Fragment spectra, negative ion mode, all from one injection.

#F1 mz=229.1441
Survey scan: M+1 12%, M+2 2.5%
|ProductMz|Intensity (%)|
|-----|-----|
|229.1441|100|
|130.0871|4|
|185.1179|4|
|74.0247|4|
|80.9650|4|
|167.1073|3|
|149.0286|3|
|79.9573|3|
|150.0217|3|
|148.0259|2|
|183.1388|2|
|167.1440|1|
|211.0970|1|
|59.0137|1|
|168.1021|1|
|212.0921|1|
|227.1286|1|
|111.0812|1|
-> Composition C12H21O4-; not identified further. May be an in-source fragment. Elutes at 217 s. Collision energy 30.

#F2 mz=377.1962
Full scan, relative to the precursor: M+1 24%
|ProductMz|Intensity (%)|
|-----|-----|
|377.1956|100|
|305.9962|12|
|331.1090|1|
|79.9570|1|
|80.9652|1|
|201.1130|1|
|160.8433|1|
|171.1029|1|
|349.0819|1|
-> Tentative composition C21H29O6-. A better scan would help confirm this. Elutes at 217 s. Collision energy 30.

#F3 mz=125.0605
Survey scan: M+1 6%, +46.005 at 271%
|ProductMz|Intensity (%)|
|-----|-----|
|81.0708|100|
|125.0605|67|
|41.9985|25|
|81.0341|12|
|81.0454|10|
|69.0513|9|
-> Likely formula C7H10O2 ([M-H]-, ion C7H9O2-). Elutes at 218 s. Collision energy 30.
Fragment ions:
81.0341: C5H5O-
81.0708: C6H9-
125.0605: C7H9O2- precursor

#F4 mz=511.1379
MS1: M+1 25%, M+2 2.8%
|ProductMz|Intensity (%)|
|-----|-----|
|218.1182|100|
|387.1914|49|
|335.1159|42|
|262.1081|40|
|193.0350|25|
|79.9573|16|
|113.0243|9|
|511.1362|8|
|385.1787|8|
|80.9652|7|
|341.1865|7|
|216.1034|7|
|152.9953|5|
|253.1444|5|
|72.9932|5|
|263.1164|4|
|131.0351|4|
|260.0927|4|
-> Candidate ion formulas, none certain: C22H27N2O10S- 0.63. The first would be C22H28N2O10S as [M-H]-. If C22H27N2O10S-: peaks explained: 387.1914 C21H27N2O5-, 341.1865 C20H25N2O3-, 335.1159 C14H23O7S-, 262.1081 C14H16NO4-, 253.1444 C14H21O4-, 218.1182 C13H16NO2-, 216.1034 C13H14NO2-, 193.0350 C6H9O7-, 113.0243 C5H5O3-, 80.9652 HO3S-, 72.9932 C2HO3-. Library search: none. Elutes at 219 s. Collision energy 30.

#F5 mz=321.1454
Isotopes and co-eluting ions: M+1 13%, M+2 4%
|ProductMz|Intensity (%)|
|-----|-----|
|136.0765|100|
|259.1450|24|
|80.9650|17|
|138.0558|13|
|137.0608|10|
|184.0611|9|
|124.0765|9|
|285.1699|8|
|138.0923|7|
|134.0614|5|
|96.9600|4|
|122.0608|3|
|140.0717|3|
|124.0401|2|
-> Likely formula C16H22N2O5 ([M-H]-, ion C16H21N2O5-). Elutes at 219 s. Collision energy 30.
Fragment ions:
124.0765: C7H10NO-
134.0614: C8H8NO-
136.0765: C8H10NO-
137.0608: C8H9O2-
138.0558: C7H8NO2-
138.0923: C8H12NO-
184.0611: C8H10NO4-
259.1450: C15H19N2O2-

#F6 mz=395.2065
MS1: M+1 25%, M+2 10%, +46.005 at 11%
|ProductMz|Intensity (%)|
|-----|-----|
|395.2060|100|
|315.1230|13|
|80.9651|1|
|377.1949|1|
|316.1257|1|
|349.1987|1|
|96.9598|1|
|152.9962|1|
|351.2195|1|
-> Tentative composition C21H31O7-. Elutes at 220 s. Collision energy 30.
Fragment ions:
315.1230: C18H19O5-
395.2060: C21H31O7- precursor

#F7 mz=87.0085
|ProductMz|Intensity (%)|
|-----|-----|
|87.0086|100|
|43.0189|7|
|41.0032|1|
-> Composition C3H3O3-; not identified further. Elutes at 220 s. Collision energy 30.
Fragment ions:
41.0032: C2HO-
43.0189: C2H3O-
87.0086: C3H3O3- precursor

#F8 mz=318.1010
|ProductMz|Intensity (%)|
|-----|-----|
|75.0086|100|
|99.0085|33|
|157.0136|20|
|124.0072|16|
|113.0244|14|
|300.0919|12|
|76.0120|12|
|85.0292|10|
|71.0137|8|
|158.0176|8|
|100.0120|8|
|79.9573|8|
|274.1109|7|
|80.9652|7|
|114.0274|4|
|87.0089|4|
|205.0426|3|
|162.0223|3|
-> Candidate ion formulas, none certain: C13H20NO6S- 0.88. The first would be C13H21NO6S as [M-H]-. If C13H20NO6S-: fragment formulas: 274.1109 C12H20NO4S-, 157.0136 C6H5O5-, 124.0072 C2H6NO3S-, 113.0244 C5H5O3-, 99.0085 C4H3O3-, 85.0292 C4H5O2-, 80.9652 HO3S-, 75.0086 C2H3O3-, 71.0137 C3H3O2-. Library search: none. The spectrum may be mixed. Elutes at 220 s. Collision energy 30.

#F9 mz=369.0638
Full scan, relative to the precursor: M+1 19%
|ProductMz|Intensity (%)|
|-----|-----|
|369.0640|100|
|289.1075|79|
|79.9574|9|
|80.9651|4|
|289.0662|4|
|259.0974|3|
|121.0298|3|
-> Precursor loses SO3 to 289.1075. Candidate ion formulas, none certain: C16H17O8S- 0.33. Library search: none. Elutes at 220 s. Collision energy 30.

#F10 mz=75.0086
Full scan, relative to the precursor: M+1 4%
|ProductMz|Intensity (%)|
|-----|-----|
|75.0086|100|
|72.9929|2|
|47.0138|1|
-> Composition C2H3O3-; not identified further. May be an in-source fragment. Elutes at 221 s. Collision energy 30.

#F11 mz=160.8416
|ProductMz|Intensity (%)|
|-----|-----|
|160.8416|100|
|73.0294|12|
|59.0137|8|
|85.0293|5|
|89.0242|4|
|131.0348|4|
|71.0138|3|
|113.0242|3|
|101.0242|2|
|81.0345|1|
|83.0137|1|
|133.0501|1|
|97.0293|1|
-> No formula scored well. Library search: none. Elutes at 221 s. Collision energy 30.

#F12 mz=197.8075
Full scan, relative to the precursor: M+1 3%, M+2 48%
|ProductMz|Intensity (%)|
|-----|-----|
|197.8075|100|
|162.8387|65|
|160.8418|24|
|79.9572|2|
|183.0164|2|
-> Reads as inorganic or metal-containing ion. A better scan would help confirm this. Elutes at 221 s. Collision energy 30.

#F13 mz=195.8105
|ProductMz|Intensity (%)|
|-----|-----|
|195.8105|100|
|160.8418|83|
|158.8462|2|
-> Reads as inorganic or metal-containing ion. Elutes at 222 s. Collision energy 30.

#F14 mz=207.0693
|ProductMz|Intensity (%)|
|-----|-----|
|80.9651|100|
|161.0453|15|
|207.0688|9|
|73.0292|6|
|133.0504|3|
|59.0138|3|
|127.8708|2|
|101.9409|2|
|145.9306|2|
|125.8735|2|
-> Candidate ion formulas, none certain: C8H15O4S- 0.85. The first would be C8H16O4S as [M-H]-. If C8H15O4S-: fragment formulas: 80.9651 HO3S-, 73.0292 C3H5O2-. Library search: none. The spectrum may be mixed. Elutes at 222 s. Collision energy 30.

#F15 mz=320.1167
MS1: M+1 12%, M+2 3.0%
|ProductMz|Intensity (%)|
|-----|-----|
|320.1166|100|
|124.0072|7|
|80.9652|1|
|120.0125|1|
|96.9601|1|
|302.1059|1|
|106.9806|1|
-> A weak lead: FA 11:2;O2 amide of taurine, C13H23NO6S, [M-H]-. Elutes at 223 s. Collision energy 30.
Fragment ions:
80.9652: HO3S-
96.9601: HO4S-
106.9806: C2H3O3S-
120.0125: C3H6NO2S-
124.0072: C2H6NO3S-
302.1059: C13H20NO5S-
320.1166: C13H22NO6S- precursor

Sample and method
Source: Mus musculus
MS platform: Thermo Orbitrap Exploris 120
Sample metadata: time: 8 weeks; treatment: saline control (gavage); material: ileal contents; dose: 0 mg/kg; extract: 80% methanol-water; strain: C57BL/6J
Dataset: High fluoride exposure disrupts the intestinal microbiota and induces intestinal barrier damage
